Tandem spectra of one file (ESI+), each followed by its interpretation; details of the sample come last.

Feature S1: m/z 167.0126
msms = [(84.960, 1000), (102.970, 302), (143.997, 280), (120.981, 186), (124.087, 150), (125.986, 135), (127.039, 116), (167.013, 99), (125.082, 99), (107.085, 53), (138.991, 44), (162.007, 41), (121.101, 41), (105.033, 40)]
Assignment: Likely inorganic or metal-containing ion. Eluted at 364 s.

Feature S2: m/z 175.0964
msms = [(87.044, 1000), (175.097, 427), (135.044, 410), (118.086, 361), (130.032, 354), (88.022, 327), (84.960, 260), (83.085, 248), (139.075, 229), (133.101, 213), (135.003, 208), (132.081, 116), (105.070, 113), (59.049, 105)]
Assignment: Ion C8H15O4+, likely [M+H]+ of C8H14O4; structure open. Eluted at 344 s.

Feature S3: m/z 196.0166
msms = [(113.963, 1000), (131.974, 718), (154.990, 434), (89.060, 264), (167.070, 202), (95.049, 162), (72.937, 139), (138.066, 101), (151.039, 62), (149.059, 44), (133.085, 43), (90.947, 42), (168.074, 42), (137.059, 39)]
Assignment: Probably not a sample metabolite as such: iron adduct ion, FeC6H10N3O+. Eluted at 347 s.

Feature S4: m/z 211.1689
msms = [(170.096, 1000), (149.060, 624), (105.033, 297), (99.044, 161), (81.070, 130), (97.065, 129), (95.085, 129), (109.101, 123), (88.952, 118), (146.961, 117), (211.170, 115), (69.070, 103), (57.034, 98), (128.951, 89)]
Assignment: Ion C13H23O2+, likely [M+H]+ of C13H22O2; structure open. Some main peaks are unassigned, so the spectrum may be mixed. Eluted at 365 s.

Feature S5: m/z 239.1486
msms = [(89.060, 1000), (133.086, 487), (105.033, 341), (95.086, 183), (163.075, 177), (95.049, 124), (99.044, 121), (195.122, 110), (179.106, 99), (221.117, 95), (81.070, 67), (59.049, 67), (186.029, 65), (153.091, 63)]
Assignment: [M+H]+ of C10H22O6; a weak lead is pentaethylene glycol, OCCOCCOCCOCCOCCO or something close to it. Likely class: Organooxygen compounds. Eluted at 363 s.
Peak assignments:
  59.049 = C3H7O+ loss of C7H16O5
  81.070 = C6H9+ loss of C4H14O6
  89.060 = C4H9O2+ loss of C6H14O4
  95.049 = C6H7O+ loss of C4H16O5
  95.086 = C7H11+ loss of C3H12O6
  99.044 = C5H7O2+ loss of C5H16O4
  105.033 = C7H5O+ loss of C3H18O5
  133.086 = C6H13O3+ loss of C4H10O3
  153.091 = C9H13O2+ loss of CH10O4
  195.122 = C8H19O5+ loss of C2H4O
Chance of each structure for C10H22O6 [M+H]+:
  pentaethylene glycol, OCCOCCOCCOCCOCCO (0.30)
  other (0.70)

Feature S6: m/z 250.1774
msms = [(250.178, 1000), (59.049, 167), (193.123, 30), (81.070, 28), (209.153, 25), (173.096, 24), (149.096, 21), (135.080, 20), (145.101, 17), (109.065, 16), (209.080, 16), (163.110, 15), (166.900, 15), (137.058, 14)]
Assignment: [M+Na]+ of C13H25NO2; a weak lead is 13-aminotridec-8-enoic acid, NCCCCC=CCCCCCCC(=O)O or something close to it. Another ion of the same compound would help confirm this. Eluted at 356 s.
Peak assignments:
  59.049 = C3H7O+ loss of C10H18NNaO
  81.070 = C6H9+ loss of C7H16NNaO2
  109.065 = C7H9O+ loss of C6H16NNaO
  135.080 = C9H11O+ loss of C4H14NNaO
  145.101 = C11H13+ loss of C2H12NNaO2
  149.096 = C10H13O+ loss of C3H12NNaO
  209.153 = C13H21O2+ loss of H4NNa
  250.178 = precursor

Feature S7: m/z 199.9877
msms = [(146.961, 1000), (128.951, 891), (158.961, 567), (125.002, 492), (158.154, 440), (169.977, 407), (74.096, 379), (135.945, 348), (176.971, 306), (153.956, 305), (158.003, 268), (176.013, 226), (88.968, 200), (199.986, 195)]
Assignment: Likely inorganic or metal-containing ion. Eluted at 352 s.

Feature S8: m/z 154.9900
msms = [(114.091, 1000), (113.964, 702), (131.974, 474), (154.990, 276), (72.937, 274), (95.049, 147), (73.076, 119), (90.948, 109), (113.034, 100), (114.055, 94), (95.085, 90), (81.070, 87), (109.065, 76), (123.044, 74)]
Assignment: Probably not a sample metabolite as such: iron adduct ion, FeC4H7N2O+. A better scan would help confirm this. Eluted at 342 s.

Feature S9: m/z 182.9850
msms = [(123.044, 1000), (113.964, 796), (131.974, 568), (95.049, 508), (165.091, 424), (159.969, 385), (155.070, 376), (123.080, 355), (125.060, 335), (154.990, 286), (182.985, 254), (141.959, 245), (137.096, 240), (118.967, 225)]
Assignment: Probably not a sample metabolite as such: iron adduct ion, FeC5H7N2O2+. A better scan would help confirm this. Eluted at 347 s.

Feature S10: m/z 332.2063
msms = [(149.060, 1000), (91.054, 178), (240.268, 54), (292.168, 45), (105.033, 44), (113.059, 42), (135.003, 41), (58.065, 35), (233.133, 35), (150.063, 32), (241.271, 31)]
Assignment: Best ion formula, uncertain: C16H30NO6+. This spectrum alone may not be enough to confirm it. Eluted at 356 s.
Peak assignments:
  91.054 = C7H7+
  105.033 = C7H5O+
  113.059 = C6H9O2+
  149.060 = C9H9O2+ loss of C7H21NO4

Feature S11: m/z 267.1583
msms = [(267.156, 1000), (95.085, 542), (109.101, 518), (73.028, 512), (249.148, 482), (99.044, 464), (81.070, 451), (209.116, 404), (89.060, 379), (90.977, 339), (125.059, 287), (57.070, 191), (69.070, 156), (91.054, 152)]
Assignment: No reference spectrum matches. Candidate ion formulas, none certain: C15H23O4+ (score 0.89, explains 87%). If C15H23O4+: fragment formulas: 249.148 C15H21O3+, 209.116 C12H17O3+, 125.059 C7H9O2+, 109.101 C8H13+, 99.044 C5H7O2+, 95.085 C7H11+, 91.054 C7H7+, 81.070 C6H9+, 73.028 C3H5O2+, 69.070 C5H9+, 57.070 C4H9+. Losses from the precursor: H2O to 249.148. Eluted at 347 s.

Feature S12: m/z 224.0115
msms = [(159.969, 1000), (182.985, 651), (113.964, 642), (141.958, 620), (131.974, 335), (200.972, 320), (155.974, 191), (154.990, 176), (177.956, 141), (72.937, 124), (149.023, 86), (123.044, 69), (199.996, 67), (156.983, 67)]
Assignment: Likely inorganic or metal-containing ion. Eluted at 363 s.

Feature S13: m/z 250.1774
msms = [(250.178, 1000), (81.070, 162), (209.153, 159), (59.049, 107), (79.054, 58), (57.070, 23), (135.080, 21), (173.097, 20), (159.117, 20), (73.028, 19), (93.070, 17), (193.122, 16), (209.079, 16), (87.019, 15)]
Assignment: [M+Na]+ of C13H25NO2; a weak lead is 13-aminotridec-8-enoic acid, NCCCCC=CCCCCCCC(=O)O or something close to it. Likely class: Fatty Acyls. Another ion of the same compound would help confirm this. Eluted at 345 s.
Peak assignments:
  57.070 = C4H9+ loss of C9H16NNaO2
  59.049 = C3H7O+ loss of C10H18NNaO
  73.028 = C3H5O2+ loss of C10H20NNa
  79.054 = C6H7+ loss of C7H18NNaO2
  81.070 = C6H9+ loss of C7H16NNaO2
  93.070 = C7H9+ loss of C6H16NNaO2
  135.080 = C9H11O+ loss of C4H14NNaO
  159.117 = C12H15+ loss of CH10NNaO2
  209.153 = C13H21O2+ loss of H4NNa
  250.178 = precursor

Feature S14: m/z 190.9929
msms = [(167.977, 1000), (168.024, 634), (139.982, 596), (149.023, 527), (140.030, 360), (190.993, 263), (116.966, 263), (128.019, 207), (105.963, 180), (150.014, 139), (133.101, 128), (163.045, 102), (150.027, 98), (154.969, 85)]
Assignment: Likely inorganic or metal-containing ion. A better scan would help confirm this. Eluted at 362 s.

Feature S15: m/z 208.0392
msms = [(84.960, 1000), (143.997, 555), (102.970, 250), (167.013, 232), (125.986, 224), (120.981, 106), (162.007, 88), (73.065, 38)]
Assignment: Probably not a sample metabolite as such: calcium adduct ion, CaC7H10N3O2+. Eluted at 338 s.

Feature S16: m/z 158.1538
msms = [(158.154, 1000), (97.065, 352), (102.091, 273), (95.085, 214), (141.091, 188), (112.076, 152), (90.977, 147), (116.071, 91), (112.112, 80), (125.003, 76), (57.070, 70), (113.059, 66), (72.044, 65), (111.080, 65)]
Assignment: Ion C9H20NO+, likely [M+H]+ of C9H19NO; structure open. Eluted at 340 s.

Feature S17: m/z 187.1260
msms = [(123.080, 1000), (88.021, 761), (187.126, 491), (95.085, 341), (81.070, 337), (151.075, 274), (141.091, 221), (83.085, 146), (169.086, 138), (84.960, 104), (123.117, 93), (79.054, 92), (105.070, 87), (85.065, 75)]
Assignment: Best ion formula, uncertain: C9H19N2S+. Eluted at 352 s.

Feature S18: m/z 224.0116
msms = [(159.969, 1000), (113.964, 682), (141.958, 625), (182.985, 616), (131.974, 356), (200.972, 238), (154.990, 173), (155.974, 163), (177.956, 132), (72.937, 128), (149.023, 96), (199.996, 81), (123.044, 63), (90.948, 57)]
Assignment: Probably not a sample metabolite as such: iron adduct ion, FeC7H10N3O2+. Eluted at 341 s.

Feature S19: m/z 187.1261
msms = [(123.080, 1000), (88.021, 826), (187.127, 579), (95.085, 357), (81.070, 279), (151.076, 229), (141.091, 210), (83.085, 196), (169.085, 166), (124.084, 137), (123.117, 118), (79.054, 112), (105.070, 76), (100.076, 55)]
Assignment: Best ion formula, uncertain: C9H19N2S+. Eluted at 341 s.
Peak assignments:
  79.054 = C6H7+ loss of C3H12N2S
  81.070 = C6H9+ loss of C3H10N2S
  83.085 = C6H11+ loss of C3H8N2S
  88.021 = C3H6NS+ loss of C6H13N
  95.085 = C7H11+ loss of C2H8N2S
  123.117 = C9H15+ loss of H4N2S
  187.127 = precursor
Chance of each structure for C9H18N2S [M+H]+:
  3-cyclohexyl-1,1-dimethylthiourea, CN(C)C(=S)NC1CCCCC1 (0.37)
  other (0.63)

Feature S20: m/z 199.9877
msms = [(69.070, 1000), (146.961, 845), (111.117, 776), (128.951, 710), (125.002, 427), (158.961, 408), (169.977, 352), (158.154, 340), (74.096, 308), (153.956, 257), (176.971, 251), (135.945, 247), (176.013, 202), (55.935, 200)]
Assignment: Probably not a sample metabolite as such: iron adduct ion, FeC5H8N2O3+. Eluted at 342 s.

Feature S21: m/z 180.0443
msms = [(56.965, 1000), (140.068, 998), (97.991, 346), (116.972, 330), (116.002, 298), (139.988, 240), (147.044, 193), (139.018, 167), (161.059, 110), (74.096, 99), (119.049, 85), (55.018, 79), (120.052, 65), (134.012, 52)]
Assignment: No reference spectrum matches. No formula scored well. Fragments with one fitting formula: 55.018 C3H3O+. Eluted at 366 s.

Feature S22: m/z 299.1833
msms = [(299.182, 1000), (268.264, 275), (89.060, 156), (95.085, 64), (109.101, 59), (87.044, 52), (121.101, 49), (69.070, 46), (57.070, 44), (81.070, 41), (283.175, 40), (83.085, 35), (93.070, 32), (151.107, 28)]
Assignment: Best ion formula, uncertain: C14H28NaO5+. Another ion of the same compound would help confirm this. Eluted at 350 s.
Peak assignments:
  57.070 = C4H9+
  69.070 = C5H9+
  81.070 = C6H9+
  83.085 = C6H11+
  87.044 = C4H7O2+
  89.060 = C4H9O2+
  93.070 = C7H9+
  95.085 = C7H11+
  109.101 = C8H13+ loss of C6H15NaO5
  121.101 = C9H13+ loss of C5H15NaO5
  299.182 = precursor

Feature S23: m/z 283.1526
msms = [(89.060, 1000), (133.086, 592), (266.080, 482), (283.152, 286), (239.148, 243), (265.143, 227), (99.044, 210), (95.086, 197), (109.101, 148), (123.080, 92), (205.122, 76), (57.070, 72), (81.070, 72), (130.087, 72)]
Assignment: Ion C15H23O5+, likely [M+H]+ of C15H22O5; structure open. Eluted at 341 s.
Peak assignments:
  57.070 = C4H9+
  81.070 = C6H9+
  89.060 = C4H9O2+ loss of C11H14O3
  95.086 = C7H11+ loss of C8H12O5
  99.044 = C5H7O2+ loss of C10H16O3
  109.101 = C8H13+ loss of C7H10O5
  123.080 = C8H11O+ loss of C7H12O4
  133.086 = C6H13O3+ loss of C9H10O2
  205.122 = C13H17O2+ loss of C2H6O3
  265.143 = C15H21O4+ loss of H2O
  283.152 = precursor

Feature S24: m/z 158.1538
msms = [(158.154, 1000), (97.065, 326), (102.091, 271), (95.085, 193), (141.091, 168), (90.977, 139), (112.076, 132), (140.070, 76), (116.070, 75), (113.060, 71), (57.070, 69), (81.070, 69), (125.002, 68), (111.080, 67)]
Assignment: Ion C9H20NO+, likely [M+H]+ of C9H19NO; structure open. Eluted at 350 s.

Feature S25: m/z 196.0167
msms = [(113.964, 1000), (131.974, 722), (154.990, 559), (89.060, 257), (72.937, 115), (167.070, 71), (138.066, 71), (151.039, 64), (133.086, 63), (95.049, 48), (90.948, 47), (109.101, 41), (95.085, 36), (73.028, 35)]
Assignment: Probably not a sample metabolite as such: iron adduct ion, FeC6H10N3O+. Eluted at 358 s.

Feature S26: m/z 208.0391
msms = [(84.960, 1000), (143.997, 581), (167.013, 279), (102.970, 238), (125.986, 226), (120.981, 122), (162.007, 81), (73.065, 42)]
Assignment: Probably not a sample metabolite as such: calcium adduct ion, CaC7H10N3O2+. Eluted at 359 s.

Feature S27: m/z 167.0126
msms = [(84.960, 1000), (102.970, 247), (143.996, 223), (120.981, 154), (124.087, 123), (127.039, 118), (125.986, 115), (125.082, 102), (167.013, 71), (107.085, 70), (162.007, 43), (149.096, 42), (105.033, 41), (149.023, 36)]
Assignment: Likely inorganic or metal-containing ion. Eluted at 354 s.

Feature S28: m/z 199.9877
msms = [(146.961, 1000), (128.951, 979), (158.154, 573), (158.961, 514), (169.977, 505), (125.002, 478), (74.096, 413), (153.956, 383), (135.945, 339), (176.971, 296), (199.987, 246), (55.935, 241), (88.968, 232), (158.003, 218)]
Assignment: Probably not a sample metabolite as such: iron adduct ion, FeC5H8N2O3+. Eluted at 364 s.

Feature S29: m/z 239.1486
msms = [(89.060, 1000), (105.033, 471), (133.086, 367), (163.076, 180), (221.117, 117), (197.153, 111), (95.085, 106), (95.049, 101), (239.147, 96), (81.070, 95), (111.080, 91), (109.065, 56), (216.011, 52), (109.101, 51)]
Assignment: [M+H]+ of C10H22O6; a weak lead is pentaethylene glycol, OCCOCCOCCOCCOCCO or something close to it. Likely class: Organooxygen compounds. Eluted at 339 s.
Peak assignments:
  81.070 = C6H9+ loss of C4H14O6
  89.060 = C4H9O2+ loss of C6H14O4
  95.049 = C6H7O+ loss of C4H16O5
  95.085 = C7H11+ loss of C3H12O6
  105.033 = C7H5O+ loss of C3H18O5
  109.065 = C7H9O+ loss of C3H14O5
  109.101 = C8H13+ loss of C2H10O6
  111.080 = C7H11O+ loss of C3H12O5
  133.086 = C6H13O3+ loss of C4H10O3
  239.147 = precursor
Chance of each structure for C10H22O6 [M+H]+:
  pentaethylene glycol, OCCOCCOCCOCCOCCO (0.31)
  other (0.69)

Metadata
Acquired on: Q Exactive
Method: C18 positive ESI Q Exactive Plus
Run type: blank
Project: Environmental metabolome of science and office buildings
